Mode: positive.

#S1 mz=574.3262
539.288|34
431.111|24
422.036|28
331.283|119 "C19H39O4+"
314.277|64
313.273|999 "C19H37O3+"
313.237|52 "C18H33O4+"
297.150|22
257.248|39
239.237|326 "C16H31O+"
239.070|21
221.227|28
185.823|24
137.133|26
123.117|56 "C9H15+"
109.101|56 "C8H13+"
97.101|28
95.086|67 "C7H11+"
85.102|47 "C6H13+"
83.086|42 "C6H11+"
81.071|74 "C6H9+"
71.086|58 "C5H11+"
69.070|27
57.071|84 "C4H9+"
-> Tentatively the lipid SQMG 16:0 (C25H48O11S, [M+NH4]+). RT 7.0 min.

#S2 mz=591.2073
487.124|71 "C24H23O11+ (C5H12O2 lost)"
395.111|71
341.065|56 "C18H13O7+"
335.418|99
333.111|60 "C21H17O4+"
305.114|42
279.065|76 "C17H11O4+"
241.086|53 "C15H13O3+"
239.070|999 "C15H11O3+"
173.988|40
145.051|43
127.040|41 "C6H7O3+"
110.882|41
109.029|53 "C6H5O2+"
87.081|671 "C5H11O+"
57.071|119 "C4H9+"
55.055|46 "C4H7+"
-> Best ion formula, uncertain: C29H35O13+. RT 6.3 min.

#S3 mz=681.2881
681.288|999 "precursor"
659.677|47
415.137|57
343.810|47
244.740|40
235.097|49 "C13H15O4+"
205.047|555 "C9H10NaO4+"
137.071|47
82.922|51
54.920|40
-> Best ion formula, uncertain: C35H46NaO12+. RT 7.0 min.

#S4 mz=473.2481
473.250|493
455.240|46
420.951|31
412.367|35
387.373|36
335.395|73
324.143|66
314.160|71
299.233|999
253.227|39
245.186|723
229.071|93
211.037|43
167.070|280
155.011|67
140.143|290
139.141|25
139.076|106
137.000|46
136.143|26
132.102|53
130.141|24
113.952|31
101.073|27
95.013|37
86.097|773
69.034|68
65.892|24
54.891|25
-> Low-mass fragments fit 140.143 C9H18N+, 132.102 C6H14NO2+, 86.097 C5H12N+, 69.034 C4H5O+. Often a marker: 86.097 (leucine or isoleucine immonium); isomers are possible. Candidate ion formulas, none certain: C22H37N2O9+, score 0.43. RT 6.5 min.

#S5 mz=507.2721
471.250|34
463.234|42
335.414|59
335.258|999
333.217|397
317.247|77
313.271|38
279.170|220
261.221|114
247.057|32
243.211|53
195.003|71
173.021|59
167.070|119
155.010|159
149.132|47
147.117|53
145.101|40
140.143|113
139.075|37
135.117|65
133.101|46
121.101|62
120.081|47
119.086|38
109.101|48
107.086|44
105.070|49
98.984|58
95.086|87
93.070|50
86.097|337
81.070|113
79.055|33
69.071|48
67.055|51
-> Low-mass fragments fit 147.117 C11H15+, 140.143 C9H18N+, 135.117 C10H15+, 121.101 C9H13+, 95.086 C7H11+, 93.070 C7H9+, 86.097 C5H12N+, 81.070 C6H9+, 67.055 C5H7+. Often a marker: 86.097 (leucine or isoleucine immonium); isomers are possible. RT 6.6 min.

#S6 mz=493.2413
493.240|395 "precursor"
339.289|30
335.408|30
331.188|999 "C18H28NaO4+ (C6H10O5 lost)"
257.115|137 "C14H18NaO3+"
223.898|20
-> Best ion formula, uncertain: C24H38NaO9+. RT 6.6 min.

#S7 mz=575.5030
575.503|999 "precursor"
541.338|22
514.547|23
457.366|17
445.383|19
424.378|19
332.287|47
314.277|226
313.273|106 "C19H37O3+"
263.237|42 "C18H31O+"
257.766|19
240.240|63
239.236|86 "C16H31O+"
194.846|18
175.148|29 "C13H19+"
149.132|29 "C11H17+"
137.133|38 "C10H17+"
135.117|54 "C10H15+"
125.133|24 "C9H17+"
123.117|60 "C9H15+"
121.101|34 "C9H13+"
109.101|89 "C8H13+"
107.086|23 "C8H11+"
97.101|56 "C7H13+"
95.086|152 "C7H11+"
94.073|17
93.071|28 "C7H9+"
85.102|57 "C6H13+"
83.086|85 "C6H11+"
81.070|116 "C6H9+"
-> Best ion formula, uncertain: C37H67O4+. RT 7.2 min.

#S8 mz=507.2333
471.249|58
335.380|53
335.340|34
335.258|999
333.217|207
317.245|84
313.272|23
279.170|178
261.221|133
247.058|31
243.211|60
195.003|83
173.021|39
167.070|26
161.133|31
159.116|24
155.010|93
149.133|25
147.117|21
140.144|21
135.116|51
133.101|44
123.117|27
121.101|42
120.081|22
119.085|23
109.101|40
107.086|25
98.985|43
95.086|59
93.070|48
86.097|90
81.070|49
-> Low-mass fragments fit 135.116 C10H15+, 95.086 C7H11+, 86.097 C5H12N+. RT 6.6 min.

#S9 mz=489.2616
471.250|150 "C24H40O7P+ (H2O lost)"
335.258|999 "C21H35O3+ (C3H7O5P lost)"
319.692|30
317.247|161 "C21H33O2+ (C3H9O6P lost)"
268.296|28
261.221|433 "C18H29O+"
243.211|231 "C18H27+"
229.047|62 "C6H14O7P+"
211.037|72 "C6H12O6P+"
187.148|47 "C14H19+"
177.164|40 "C13H21+"
175.148|57 "C13H19+"
173.132|70 "C13H17+"
163.149|77 "C12H19+"
161.133|74 "C12H17+"
159.117|101 "C12H15+"
156.188|31
155.010|576 "C3H8O5P+"
149.133|93 "C11H17+"
147.117|91 "C11H15+"
145.101|72 "C11H13+"
135.117|140 "C10H15+"
133.101|90 "C10H13+"
131.086|54 "C10H11+"
123.117|83 "C9H15+"
121.101|120 "C9H13+"
119.086|76 "C9H11+"
109.102|109 "C8H13+"
107.086|84 "C8H11+"
98.985|73 "H4O4P+"
95.086|135 "C7H11+"
93.070|40
91.055|35
81.070|138 "C6H9+"
67.055|69 "C5H7+"
57.034|46 "C3H5O+"
-> Best ion formula, uncertain: C24H42O8P+. Likely class: Glycerophospholipids. RT 6.5 min.

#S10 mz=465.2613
447.251|128 "C22H40O7P+ (H2O lost)"
349.781|24
338.029|22
311.258|999 "C19H35O3+ (C3H7O5P lost)"
250.992|22
237.222|91 "C16H29O+"
229.048|23
219.211|24
198.888|20
176.869|21
173.117|21
155.010|393 "C3H8O5P+"
136.999|22
135.117|35
129.054|23
121.101|35
111.117|39
109.101|60 "C8H13+"
98.984|43 "H4O4P+"
97.102|100 "C7H13+"
95.086|20
83.086|105 "C6H11+"
81.070|46 "C6H9+"
71.086|35
69.071|55 "C5H9+"
67.055|29
57.071|29
55.055|21
-> Tentatively the lipid LPG 16:1 (C22H43O9P, [M+H-H2O]+). RT 7.2 min.

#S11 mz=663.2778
663.281|139 "precursor"
588.840|33
548.806|32
432.842|39
365.250|32
355.115|999 "C18H20NaO6+"
337.272|38
331.152|45 "C17H24NaO5+"
324.097|124 "C17H17NaO5+•"
135.095|27
101.036|23
84.956|26
-> Best ion formula, uncertain: C35H44NaO11+. Another ion of the same compound would help confirm this. RT 7.0 min.

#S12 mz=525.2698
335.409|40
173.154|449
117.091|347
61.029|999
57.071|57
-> Candidate ion formulas, none certain: C27H41O10+, score 0.79. The first would be C27H40O10 as [M+H]+. Under C27H41O10+: fragment formulas: 173.154 C10H21O2+, 117.091 C6H13O2+, 61.029 C2H5O2+, 57.071 C4H9+. RT 6.8 min.

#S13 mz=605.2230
513.136|58
487.123|69 "C24H23O11+ (C6H14O2 lost)"
469.108|65
367.080|130 "C20H15O7+"
347.089|73
326.341|51
323.128|85 "C20H19O4+"
281.080|92 "C17H13O4+"
279.066|103 "C17H11O4+"
249.718|47
241.087|72 "C15H13O3+"
239.070|999 "C15H11O3+"
217.931|50
197.843|46
189.837|47
127.039|56 "C6H7O3+"
101.097|185 "C6H13O+"
83.086|97 "C6H11+"
73.956|56
57.071|286 "C4H9+"
-> Ion C30H37O13+, likely [M+H]+ of C30H36O13; structure open. RT 6.6 min.

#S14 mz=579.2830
579.279|461 "precursor"
561.270|87 "C25H46NaO10S+ (H2O lost)"
515.933|77
353.267|999 "C19H38NaO4+"
337.268|113
335.259|131
261.221|655 "C18H29O+"
243.211|164 "C18H27+"
166.038|70
155.010|168
109.101|110 "C8H13+"
105.036|81
98.996|69
95.086|120 "C7H11+"
83.889|68
67.055|86 "C5H7+"
-> Tentatively the lipid SQMG 16:0 (C25H48O11S, [M+Na]+). This scan alone may not settle the call. RT 6.9 min.

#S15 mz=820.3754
692.122|67
425.194|97
413.196|704 "C24H29O6+"
381.170|650 "C23H25O5+"
351.123|149 "C21H19O5+"
341.137|92 "C20H21O5+"
339.123|810 "C20H19O5+"
307.097|314 "C19H15O4+"
303.159|151 "C18H23O4+"
216.079|89
187.074|65
167.070|112 "C9H11O3+"
153.055|999 "C8H9O3+"
144.069|62
108.066|56
84.998|52
72.981|66
65.013|46
-> Best ion formula, uncertain: C41H58NO16+. RT 6.6 min.

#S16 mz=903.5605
903.558|292 "precursor"
885.551|152 "C55H73N4O6+ (H2O lost)"
875.554|24
625.265|999 "C35H37N4O7+"
624.256|183 "C35H36N4O7+•"
623.247|27
609.270|24
607.252|525
606.244|248
605.238|40 "C35H33N4O6+"
597.270|104 "C34H37N4O6+"
593.236|96
591.259|45 "C35H35N4O5+"
581.277|73 "C34H37N4O5+"
575.260|50
566.248|21
565.244|368 "C33H33N4O5+"
564.232|25
549.246|23
547.231|193 "C30H33N3O7+•"
546.225|59 "C30H32N3O7+"
538.258|247
537.249|300 "C32H33N4O4+"
533.254|33
521.256|69
515.246|24
503.244|114
488.183|29
486.169|22
456.157|22
-> [M+H]+ of C55H74N4O7; a weak lead is C=Cc1c(C)c2cc3nc(c4c5nc(cc6[nH]c(cc1[nH]2)c(C)c6CC)C(C)=C5C(=O)OC4(O)C(=O)OC)C(CCC(=O)OCC=C(C)CCCC(C)CCCC(C)CCCC(C)C)C3C or something close to it. Likely class: Tetrapyrroles and derivatives. RT 7.9 min.
Chance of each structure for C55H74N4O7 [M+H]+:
  C=Cc1c(C)c2cc3nc(c4c5nc(cc6[nH]c(cc1[nH]2)c(C)c6CC)C(C)=C5C(=O)OC4(O)C(=O)OC)C(CCC(=O)OCC=C(C)CCCC(C)CCCC(C)CCCC(C)C)C3C 0.61
  none of these 0.39

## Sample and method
Organism or sample type: Aloe vera
Instrument: Orbitrap Fusion
Setting: botanical garden, adult live plants
Material: leaf
Title: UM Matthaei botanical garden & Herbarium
